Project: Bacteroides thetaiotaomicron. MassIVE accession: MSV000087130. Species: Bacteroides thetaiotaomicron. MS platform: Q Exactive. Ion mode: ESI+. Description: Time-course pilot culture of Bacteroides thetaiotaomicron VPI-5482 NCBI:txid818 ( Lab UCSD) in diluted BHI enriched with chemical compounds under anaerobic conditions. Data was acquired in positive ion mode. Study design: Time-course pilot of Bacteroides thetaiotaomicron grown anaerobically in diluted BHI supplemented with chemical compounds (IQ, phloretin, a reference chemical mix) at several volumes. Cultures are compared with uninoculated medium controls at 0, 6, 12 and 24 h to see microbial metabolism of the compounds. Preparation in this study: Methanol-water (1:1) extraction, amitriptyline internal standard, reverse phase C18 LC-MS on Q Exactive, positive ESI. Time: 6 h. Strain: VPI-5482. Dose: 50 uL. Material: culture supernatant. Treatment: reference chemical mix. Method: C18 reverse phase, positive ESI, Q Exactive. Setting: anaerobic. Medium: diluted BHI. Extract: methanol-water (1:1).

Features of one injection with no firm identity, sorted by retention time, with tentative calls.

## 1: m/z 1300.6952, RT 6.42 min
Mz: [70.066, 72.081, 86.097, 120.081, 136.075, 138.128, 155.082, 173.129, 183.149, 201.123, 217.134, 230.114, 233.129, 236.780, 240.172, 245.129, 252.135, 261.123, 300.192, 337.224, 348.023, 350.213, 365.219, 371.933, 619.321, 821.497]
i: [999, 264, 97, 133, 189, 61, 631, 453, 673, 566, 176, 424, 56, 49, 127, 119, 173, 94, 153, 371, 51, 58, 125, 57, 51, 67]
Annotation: Tentative composition C64H94N13O16+.
Fragment ions: 350.213: C23H28NO2+; 337.224: C17H29N4O3+; 261.123: C14H17N2O3+; 252.135: C12H18N3O3+; 245.129: C14H17N2O2+; 240.172: C12H22N3O2+; 233.129: C13H17N2O2+; 230.114: C9H16N3O4+; 217.134: C13H17N2O+; 201.123: C9H17N2O3+; 183.149: C10H19N2O+; 173.129: C8H17N2O2+; 155.082: C7H11N2O2+; 138.128: C9H16N+; 136.075: C8H10NO+; 120.081: C8H10N+; 86.097: C5H12N+; 72.081: C4H10N+; 70.066: C4H8N+

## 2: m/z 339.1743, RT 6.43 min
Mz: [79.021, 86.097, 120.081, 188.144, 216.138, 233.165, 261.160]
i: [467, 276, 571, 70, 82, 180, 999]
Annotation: Formula candidates: C17H27N2O3S+ (score 0.87, explains 100%). The first would be C17H26N2O3S as [M+H]+. If C17H27N2O3S+: peaks explained: 261.160 C15H21N2O2+, 233.165 C14H21N2O+, 216.138 C14H18NO+, 188.144 C13H18N+, 120.081 C8H10N+, 86.097 C5H12N+, 79.021 C2H7OS+. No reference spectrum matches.

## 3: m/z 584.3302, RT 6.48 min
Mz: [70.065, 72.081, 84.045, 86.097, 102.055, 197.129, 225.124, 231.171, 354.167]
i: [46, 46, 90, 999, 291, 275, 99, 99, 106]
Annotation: C27H46N5O9+; most likely C27H45N5O9 as [M+H]+. No structure assigned.
Structure candidates for C27H45N5O9 [M+H]+, most likely first: CCC(C)C(NC(=O)C1CCC(=O)N1)C(=O)NC(CCC(=O)O)C(=O)NC(C(=O)NC(C(=O)O)C(C)C)C(C)CC (in silico) (15%); other (85%)
Fragment ions: 231.171: C11H23N2O3+; 225.124: C11H17N2O3+; 197.129: C10H17N2O2+; 102.055: C4H8NO2+; 86.097: C5H12N+; 84.045: C4H6NO+; 72.081: C4H10N+; 70.065: C4H8N+

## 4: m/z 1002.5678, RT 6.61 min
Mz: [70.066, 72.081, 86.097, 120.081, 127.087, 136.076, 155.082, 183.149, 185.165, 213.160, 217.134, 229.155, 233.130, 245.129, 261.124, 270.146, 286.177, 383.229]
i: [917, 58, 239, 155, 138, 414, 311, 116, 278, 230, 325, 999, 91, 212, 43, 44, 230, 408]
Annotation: Tentative composition C52H76N9O11+.
Fragment ions: 261.124: C14H17N2O3+; 245.129: C14H17N2O2+; 229.155: C11H21N2O3+; 217.134: C13H17N2O+; 213.160: C11H21N2O2+; 185.165: C10H21N2O+; 183.149: C10H19N2O+; 155.082: C7H11N2O2+; 136.076: C8H10NO+; 127.087: C6H11N2O+; 120.081: C8H10N+; 86.097: C5H12N+; 72.081: C4H10N+; 70.066: C4H8N+

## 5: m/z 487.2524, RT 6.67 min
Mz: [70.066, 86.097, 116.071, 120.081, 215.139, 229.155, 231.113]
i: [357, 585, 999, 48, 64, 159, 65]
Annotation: Tentative composition C20H35N6O8+. The call may need more than this one scan.
Structure candidates for C20H34N6O8 [M+H]+, most likely first: CC(NC(=O)C(N)CC(=O)O)C(=O)NCC(=O)N1CCCC1C(=O)NC(CCCCN)C(=O)O (in silico) (13%); other (87%)
Fragment ions: 231.113: C13H15N2O2+; 229.155: C11H21N2O3+; 215.139: C10H19N2O3+; 120.081: C8H10N+; 116.071: C5H10NO2+; 86.097: C5H12N+; 70.066: C4H8N+

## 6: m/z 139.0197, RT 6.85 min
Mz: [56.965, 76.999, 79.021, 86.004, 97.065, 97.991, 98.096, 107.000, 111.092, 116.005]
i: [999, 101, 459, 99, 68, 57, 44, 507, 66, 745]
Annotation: No formula scored well. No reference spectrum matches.

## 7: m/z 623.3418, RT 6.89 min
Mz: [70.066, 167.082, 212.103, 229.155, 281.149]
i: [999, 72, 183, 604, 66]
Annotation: Tentative composition C29H47N6O9+.
Fragment ions: 281.149: C14H21N2O4+; 229.155: C11H21N2O3+; 212.103: C9H14N3O3+; 167.082: C8H11N2O2+; 70.066: C4H8N+

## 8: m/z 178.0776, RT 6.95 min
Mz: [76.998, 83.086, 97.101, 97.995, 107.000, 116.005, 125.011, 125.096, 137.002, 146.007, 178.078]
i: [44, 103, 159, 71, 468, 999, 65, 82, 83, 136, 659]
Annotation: No formula scored well. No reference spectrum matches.
